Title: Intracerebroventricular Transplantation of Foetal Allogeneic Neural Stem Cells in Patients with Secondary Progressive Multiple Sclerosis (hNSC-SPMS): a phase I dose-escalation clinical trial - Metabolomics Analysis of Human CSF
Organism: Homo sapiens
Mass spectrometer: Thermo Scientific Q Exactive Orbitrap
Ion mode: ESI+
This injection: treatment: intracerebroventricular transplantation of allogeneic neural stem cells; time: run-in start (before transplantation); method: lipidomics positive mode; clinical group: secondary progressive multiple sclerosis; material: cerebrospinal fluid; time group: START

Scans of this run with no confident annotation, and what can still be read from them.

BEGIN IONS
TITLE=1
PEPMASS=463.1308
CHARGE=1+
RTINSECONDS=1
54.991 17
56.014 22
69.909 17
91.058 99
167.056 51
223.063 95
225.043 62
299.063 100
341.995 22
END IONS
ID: Best ion formula, uncertain: C23H22F3N2O3S+. Class: Organooxygen compounds.

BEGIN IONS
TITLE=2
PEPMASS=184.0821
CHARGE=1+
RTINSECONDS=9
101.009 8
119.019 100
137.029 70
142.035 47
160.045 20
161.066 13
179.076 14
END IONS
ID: Reads as magnesium adduct ion (MgC7H14NO3+).

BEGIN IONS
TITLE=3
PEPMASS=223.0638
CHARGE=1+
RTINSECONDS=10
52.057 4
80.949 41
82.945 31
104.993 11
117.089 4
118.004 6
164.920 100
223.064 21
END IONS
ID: Likely inorganic or metal-containing ion.

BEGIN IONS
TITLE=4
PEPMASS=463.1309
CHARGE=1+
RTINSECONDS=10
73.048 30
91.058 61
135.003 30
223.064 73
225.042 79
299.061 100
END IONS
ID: Best ion formula, uncertain: C23H22F3N2O3S+. This scan alone may not settle the call.

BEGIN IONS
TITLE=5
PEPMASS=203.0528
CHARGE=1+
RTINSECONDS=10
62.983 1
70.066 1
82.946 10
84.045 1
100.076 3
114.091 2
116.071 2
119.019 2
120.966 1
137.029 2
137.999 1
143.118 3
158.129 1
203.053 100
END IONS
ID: Likely inorganic or metal-containing ion. This scan alone may not settle the call.

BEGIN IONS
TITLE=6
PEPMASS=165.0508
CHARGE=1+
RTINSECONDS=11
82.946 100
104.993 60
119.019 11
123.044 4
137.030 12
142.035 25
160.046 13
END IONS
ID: Reads as magnesium adduct ion (MgC6H9N2O2+). The spectrum may be mixed.

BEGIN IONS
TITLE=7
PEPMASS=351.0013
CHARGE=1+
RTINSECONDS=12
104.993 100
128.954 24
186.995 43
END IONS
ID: Reads as salt cluster ion (C8H12O8Na5+).

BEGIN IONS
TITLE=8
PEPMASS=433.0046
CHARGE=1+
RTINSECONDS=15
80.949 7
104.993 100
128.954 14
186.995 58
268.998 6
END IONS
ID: Reads as salt cluster ion (C10H15O10Na6+).

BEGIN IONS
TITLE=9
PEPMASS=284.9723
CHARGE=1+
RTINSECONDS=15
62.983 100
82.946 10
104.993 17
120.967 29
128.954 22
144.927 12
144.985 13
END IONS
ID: Likely inorganic or metal-containing ion.

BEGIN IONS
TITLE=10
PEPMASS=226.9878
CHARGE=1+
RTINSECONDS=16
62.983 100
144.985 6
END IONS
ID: Reads as salt cluster ion (C4H7O5Na4+).

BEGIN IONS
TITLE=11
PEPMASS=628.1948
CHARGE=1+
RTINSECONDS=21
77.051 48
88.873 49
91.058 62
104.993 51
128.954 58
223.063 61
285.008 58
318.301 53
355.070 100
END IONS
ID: Likely siloxane background ion. This scan alone may not settle the call.

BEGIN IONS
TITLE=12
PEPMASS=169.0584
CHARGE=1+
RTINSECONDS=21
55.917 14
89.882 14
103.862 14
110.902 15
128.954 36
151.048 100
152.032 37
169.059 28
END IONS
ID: Neutral losses: NH3 to 152.032, H2O to 151.048. Likely Glutamine, NC(=O)CCC(N)C(=O)O (C5H10N2O3, [M+Na]+). This scan alone may not settle the call.
Ranked candidates for C5H10N2O3 [M+Na]+: 76% Glutamine, NC(=O)CCC(N)C(=O)O; 24% something else

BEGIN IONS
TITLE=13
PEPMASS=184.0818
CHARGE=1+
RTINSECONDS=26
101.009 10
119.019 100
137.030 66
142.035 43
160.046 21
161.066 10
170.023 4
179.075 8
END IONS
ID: Reads as magnesium adduct ion (MgC7H14NO3+).

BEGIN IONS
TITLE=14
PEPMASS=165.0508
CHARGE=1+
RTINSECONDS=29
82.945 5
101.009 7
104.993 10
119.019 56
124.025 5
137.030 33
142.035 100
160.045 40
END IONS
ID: Reads as magnesium adduct ion (MgC6H9N2O2+).

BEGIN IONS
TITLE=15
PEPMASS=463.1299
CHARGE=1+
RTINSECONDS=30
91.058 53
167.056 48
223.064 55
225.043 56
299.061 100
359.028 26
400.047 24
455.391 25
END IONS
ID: Best ion formula, uncertain: C23H22F3N2O3S+. Class: Organooxygen compounds.
